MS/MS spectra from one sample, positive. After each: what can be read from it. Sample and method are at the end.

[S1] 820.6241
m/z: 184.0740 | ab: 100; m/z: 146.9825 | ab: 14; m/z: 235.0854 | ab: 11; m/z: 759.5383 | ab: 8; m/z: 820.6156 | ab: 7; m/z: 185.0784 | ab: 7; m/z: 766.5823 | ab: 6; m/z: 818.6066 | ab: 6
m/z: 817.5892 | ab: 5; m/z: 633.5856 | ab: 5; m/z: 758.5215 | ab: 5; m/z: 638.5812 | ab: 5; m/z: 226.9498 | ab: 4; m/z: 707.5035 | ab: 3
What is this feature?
Likely the lipid PC O-40:6 (C48H86NO7P, [M+H]+). A better scan would help confirm this. Confidence 0.73. Elutes at 9.5 min.
Fragment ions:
m/z 820.6156 precursor
m/z 235.0854 C12H13NO4+•
m/z 184.0740 C5H15NO4P+

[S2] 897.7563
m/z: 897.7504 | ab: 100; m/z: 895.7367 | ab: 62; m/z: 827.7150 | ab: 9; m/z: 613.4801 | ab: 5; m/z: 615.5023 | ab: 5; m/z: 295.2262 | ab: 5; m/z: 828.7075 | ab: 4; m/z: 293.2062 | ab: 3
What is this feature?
Ion formula C55H102NaO7+; adduct and structure open. Elutes at 12.3 min.

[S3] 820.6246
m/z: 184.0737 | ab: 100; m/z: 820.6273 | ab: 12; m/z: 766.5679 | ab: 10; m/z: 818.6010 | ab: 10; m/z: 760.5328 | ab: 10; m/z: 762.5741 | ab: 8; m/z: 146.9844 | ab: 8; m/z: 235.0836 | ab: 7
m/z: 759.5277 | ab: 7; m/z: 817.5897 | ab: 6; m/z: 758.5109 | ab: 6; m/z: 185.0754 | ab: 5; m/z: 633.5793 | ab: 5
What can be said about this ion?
A weak lead: PC O-40:6, C48H86NO7P, [M+H]+. A better scan would help confirm this. Confidence 0.67. Elutes at 9.7 min.
Fragment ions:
m/z 820.6273 precursor
m/z 766.5679 C48H79O5P+•
m/z 633.5793 C41H77O4+ (loss of C7H10NO3P)
m/z 184.0737 C5H15NO4P+
m/z 146.9844 C4H4O4P+

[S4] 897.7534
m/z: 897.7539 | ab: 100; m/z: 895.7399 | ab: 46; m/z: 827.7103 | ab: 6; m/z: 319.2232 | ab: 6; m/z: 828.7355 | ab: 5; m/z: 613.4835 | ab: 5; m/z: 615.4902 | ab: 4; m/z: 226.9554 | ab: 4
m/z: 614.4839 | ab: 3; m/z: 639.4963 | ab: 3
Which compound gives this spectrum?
Ion formula probably C55H102NaO7+. Elutes at 12.4 min.

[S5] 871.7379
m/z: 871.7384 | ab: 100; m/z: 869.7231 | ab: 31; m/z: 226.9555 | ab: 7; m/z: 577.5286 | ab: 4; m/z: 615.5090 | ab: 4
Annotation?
Ion formula probably C55H99O7+. Elutes at 11.9 min.

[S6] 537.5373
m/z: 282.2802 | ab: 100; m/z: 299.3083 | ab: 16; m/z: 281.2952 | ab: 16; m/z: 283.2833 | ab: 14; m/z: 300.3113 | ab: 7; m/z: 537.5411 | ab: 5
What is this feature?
Tentatively N-[2-(hexadecanoylamino)ethyl]hexadecanamide, CCCCCCCCCCCCCCCC(=O)NCCNC(=O)CCCCCCCCCCCCCCC or a related isomer (C34H68N2O2, [M+H]+). Likely class: Fatty Acyls. Confidence 0.68. Elutes at 11.9 min.
Candidates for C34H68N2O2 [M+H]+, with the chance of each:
N-[2-(hexadecanoylamino)ethyl]hexadecanamide, CCCCCCCCCCCCCCCC(=O)NCCNC(=O)CCCCCCCCCCCCCCC, p=68%
none of these, p=32%
Fragment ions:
m/z 537.5411 precursor
m/z 282.2802 C18H36NO+
m/z 281.2952 C18H37N2+

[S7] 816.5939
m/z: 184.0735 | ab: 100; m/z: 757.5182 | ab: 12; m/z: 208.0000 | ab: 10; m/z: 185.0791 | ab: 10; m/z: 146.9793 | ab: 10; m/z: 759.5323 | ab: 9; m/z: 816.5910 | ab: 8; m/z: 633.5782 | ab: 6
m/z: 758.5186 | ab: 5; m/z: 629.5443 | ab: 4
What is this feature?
Ion formula probably C46H84NNaO7P+. Likely class: Glycerophospholipids. Confidence 0.85. Elutes at 9.5 min.
Fragment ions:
m/z 816.5910 precursor
m/z 759.5323 C43H77NaO7P+ (loss of C3H7N)
m/z 757.5182 C43H75NaO7P+ (loss of C3H9N)

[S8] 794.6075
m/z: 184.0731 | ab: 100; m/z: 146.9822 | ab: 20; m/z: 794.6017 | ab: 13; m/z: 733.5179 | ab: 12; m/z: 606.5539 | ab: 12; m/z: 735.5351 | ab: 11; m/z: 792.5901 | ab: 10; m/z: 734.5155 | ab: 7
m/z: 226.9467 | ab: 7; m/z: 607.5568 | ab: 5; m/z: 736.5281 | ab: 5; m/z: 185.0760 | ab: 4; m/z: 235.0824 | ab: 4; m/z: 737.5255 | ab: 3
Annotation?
C46H85NO7P+; most likely C46H84NO7P as [M+H]+. No structure assigned. A better scan would help confirm this. Confidence 0.84. Elutes at 10.1 min.
Fragment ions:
m/z 794.6017 precursor
m/z 736.5281 C42H75NO7P+ (loss of C4H10)
m/z 735.5351 C43H76O7P+ (loss of C3H9N)
m/z 184.0731 C5H15NO4P+

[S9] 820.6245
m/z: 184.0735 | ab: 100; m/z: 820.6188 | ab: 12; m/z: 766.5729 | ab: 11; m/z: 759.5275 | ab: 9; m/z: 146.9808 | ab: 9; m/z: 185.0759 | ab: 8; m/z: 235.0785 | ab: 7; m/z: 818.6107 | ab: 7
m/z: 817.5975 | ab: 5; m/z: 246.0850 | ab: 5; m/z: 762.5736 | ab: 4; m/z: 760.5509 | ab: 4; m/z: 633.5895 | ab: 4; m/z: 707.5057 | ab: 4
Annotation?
Likely the lipid PC O-40:6 (C48H86NO7P, [M+H]+). A better scan would help confirm this. Confidence 0.84. Elutes at 9.6 min.
Fragment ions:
m/z 820.6188 precursor
m/z 766.5729 C44H81NO7P+ (loss of C4H6)
m/z 184.0735 C5H15NO4P+

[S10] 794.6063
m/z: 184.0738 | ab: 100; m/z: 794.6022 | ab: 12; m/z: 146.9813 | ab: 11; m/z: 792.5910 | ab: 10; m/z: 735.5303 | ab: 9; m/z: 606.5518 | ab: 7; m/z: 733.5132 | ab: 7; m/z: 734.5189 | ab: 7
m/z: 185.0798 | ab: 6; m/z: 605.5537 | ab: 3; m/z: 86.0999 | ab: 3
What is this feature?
Ion formula probably C46H85NO7P+. This ion alone may not settle the call. Confidence 0.82. Elutes at 10.0 min.
Fragment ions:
m/z 794.6022 precursor
m/z 735.5303 C43H76O7P+ (loss of C3H9N)
m/z 184.0738 C5H15NO4P+

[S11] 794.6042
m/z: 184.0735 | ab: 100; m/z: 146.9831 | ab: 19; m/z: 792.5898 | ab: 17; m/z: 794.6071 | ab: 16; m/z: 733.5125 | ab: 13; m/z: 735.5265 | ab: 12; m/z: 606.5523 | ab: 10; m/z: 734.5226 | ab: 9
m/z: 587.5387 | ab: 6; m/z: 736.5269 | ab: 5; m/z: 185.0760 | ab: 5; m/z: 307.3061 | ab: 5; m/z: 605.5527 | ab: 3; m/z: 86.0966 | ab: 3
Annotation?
C46H85NO7P+; most likely C46H84NO7P as [M+H]+. No structure assigned. Likely class: Glycerophospholipids. A better scan would help confirm this. Confidence 0.83. Elutes at 10.1 min.
Fragment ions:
m/z 794.6071 precursor
m/z 587.5387 C39H71O3+
m/z 184.0735 C5H15NO4P+

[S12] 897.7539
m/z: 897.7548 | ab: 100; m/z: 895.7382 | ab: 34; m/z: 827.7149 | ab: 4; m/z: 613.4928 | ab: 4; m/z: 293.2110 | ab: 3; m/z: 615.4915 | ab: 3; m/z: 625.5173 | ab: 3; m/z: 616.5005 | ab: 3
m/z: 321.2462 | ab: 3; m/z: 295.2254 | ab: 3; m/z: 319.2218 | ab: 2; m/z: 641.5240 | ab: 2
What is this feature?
Ion formula C55H102NaO7+; adduct and structure open. A better scan would help confirm this. Elutes at 12.7 min.

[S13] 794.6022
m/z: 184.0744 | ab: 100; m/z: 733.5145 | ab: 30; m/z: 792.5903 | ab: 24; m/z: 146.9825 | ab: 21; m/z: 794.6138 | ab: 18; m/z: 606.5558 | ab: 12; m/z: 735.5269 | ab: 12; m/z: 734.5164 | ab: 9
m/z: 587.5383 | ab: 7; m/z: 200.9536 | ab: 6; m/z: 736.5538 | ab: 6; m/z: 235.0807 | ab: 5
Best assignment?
C46H85NO7P+; most likely C46H84NO7P as [M+H]+. No structure assigned. Likely class: Glycerophospholipids. A better scan would help confirm this. Confidence 0.83. Elutes at 10.3 min.
Fragment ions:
m/z 794.6138 precursor
m/z 606.5558 C35H77NO4P+ (loss of C11H8O3)
m/z 587.5383 C39H71O3+
m/z 184.0744 C5H15NO4P+

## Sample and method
Mass spectrometer: maXis
Method: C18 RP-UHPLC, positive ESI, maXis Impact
Run type: blank
Project: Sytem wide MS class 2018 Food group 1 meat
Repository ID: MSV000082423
